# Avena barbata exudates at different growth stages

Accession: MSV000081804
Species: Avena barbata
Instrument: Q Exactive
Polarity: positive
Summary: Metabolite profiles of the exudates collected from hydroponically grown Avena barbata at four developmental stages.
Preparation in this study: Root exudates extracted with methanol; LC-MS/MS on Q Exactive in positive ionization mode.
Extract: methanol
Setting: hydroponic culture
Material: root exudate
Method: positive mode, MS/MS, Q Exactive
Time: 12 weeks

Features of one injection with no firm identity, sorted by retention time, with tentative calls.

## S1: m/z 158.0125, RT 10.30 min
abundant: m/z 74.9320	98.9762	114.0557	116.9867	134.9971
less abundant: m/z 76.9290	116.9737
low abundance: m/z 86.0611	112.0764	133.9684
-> Reads as inorganic or metal-containing ion. This scan alone may not settle the call.

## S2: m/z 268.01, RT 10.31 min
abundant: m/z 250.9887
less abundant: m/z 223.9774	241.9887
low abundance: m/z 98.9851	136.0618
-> Reads as inorganic or metal-containing ion.

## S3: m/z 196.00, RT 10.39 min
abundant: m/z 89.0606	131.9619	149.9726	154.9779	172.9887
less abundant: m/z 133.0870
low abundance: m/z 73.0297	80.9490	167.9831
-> Reads as inorganic or metal-containing ion.

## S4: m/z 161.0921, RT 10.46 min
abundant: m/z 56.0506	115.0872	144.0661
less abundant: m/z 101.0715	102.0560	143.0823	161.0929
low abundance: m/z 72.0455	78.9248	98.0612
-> By mass alone: 144.0661 C6H10NO3+, 143.0823 C6H11N2O2+, 115.0872 C5H11N2O+, 102.0560 C4H8NO2+, 101.0715 C4H9N2O+.

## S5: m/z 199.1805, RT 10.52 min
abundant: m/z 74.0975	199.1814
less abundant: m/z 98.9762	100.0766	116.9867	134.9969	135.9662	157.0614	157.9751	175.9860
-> By mass alone: 100.0766 C5H10NO+, 74.0975 C4H12N+.

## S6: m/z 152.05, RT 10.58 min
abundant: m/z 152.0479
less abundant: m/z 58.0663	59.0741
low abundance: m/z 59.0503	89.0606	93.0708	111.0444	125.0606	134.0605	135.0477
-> By mass alone: 89.0606 C4H9O2+.

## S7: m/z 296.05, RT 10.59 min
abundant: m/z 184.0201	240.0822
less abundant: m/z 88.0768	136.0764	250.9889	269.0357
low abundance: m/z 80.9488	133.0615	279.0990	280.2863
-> By mass alone: 88.0768 C4H10NO+.

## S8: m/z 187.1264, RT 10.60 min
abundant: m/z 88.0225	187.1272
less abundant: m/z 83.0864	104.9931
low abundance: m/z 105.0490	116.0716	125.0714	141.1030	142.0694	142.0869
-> By mass alone: 83.0864 C6H11+.

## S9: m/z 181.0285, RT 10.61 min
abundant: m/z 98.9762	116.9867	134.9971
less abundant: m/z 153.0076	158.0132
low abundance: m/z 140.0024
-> Reads as calcium adduct ion (CaC6H9N2O2+).

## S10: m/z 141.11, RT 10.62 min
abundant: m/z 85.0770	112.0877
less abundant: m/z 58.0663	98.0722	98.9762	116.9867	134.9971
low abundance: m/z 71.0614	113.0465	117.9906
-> No annotation.

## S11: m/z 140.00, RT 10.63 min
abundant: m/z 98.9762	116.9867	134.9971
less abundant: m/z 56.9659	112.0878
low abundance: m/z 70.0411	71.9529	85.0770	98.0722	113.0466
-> Reads as inorganic or metal-containing ion.

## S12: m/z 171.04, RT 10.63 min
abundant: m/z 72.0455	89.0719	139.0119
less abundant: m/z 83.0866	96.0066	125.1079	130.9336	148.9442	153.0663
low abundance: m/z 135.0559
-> Unknown.

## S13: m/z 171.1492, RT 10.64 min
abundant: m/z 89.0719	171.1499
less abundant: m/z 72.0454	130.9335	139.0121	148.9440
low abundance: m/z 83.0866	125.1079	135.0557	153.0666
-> By mass alone: 125.1079 C7H13N2+, 89.0719 C3H9N2O+, 83.0866 C6H11+, 72.0454 C3H6NO+.

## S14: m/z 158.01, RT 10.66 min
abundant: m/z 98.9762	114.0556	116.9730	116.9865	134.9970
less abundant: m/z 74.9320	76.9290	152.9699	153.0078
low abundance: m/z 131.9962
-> Reads as inorganic or metal-containing ion.

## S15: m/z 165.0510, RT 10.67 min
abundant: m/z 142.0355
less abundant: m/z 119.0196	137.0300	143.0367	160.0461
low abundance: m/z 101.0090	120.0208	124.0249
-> Reads as magnesium adduct ion (MgC6H9N2O2+).

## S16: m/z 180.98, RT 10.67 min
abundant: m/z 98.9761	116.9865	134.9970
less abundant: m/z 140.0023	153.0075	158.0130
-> Reads as calcium adduct ion (CaC4H3N3O3+).

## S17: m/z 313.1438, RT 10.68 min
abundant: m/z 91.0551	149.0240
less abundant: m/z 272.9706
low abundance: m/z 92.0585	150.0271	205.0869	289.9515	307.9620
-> By mass alone: 91.0551 C7H7+.

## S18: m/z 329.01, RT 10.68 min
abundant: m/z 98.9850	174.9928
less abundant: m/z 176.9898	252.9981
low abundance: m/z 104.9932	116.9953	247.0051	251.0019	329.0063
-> Unassigned.

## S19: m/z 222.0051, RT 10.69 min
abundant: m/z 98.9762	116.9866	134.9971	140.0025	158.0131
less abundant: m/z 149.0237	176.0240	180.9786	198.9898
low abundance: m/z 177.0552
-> Reads as calcium adduct ion (CaC6H9NO4Na+).

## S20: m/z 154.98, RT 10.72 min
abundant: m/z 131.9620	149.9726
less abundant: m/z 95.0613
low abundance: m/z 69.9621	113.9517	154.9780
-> Reads as inorganic or metal-containing ion.

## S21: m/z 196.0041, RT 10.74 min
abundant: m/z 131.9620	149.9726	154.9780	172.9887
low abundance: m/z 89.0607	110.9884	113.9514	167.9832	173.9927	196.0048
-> Reads as inorganic or metal-containing ion.

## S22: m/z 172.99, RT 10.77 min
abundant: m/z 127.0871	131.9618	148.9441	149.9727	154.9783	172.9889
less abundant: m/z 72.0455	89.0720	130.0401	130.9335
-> Reads as inorganic or metal-containing ion.

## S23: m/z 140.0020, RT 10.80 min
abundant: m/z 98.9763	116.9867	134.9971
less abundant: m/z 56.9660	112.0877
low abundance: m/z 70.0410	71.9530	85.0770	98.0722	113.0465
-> Reads as inorganic or metal-containing ion.

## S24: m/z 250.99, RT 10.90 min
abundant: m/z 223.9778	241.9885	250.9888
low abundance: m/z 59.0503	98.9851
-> Reads as inorganic or metal-containing ion.

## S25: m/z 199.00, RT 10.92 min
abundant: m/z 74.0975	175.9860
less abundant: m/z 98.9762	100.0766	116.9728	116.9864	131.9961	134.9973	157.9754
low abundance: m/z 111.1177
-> Reads as metal adduct ion.

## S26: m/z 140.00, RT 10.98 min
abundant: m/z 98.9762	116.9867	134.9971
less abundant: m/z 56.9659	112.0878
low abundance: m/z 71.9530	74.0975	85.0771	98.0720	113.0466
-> Reads as inorganic or metal-containing ion.

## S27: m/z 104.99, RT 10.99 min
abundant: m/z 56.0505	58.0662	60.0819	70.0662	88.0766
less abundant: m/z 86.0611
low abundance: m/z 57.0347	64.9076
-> Unassigned.

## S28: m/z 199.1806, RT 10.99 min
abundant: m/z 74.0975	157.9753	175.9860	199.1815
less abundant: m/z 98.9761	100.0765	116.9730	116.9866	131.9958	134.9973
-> By mass alone: 100.0765 C5H10NO+, 74.0975 C4H12N+.

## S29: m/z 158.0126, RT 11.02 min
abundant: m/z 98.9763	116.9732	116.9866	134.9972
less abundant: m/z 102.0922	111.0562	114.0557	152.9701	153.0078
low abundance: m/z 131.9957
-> Reads as inorganic or metal-containing ion.

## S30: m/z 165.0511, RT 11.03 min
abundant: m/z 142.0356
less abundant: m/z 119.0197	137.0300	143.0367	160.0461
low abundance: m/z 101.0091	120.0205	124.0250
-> Reads as magnesium adduct ion (MgC6H9N2O2+).

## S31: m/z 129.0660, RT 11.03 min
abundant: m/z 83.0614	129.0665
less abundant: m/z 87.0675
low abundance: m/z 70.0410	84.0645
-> By mass alone: 83.0614 C4H7N2+.

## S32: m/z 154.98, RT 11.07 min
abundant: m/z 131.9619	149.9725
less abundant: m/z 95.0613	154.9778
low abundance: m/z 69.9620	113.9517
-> Reads as inorganic or metal-containing ion.

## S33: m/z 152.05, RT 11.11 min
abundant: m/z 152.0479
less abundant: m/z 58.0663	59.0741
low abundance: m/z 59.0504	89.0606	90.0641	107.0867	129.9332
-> By mass alone: 89.0606 C4H9O2+.

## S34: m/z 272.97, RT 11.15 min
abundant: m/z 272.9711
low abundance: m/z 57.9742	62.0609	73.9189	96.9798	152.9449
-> Reads as inorganic or metal-containing ion.
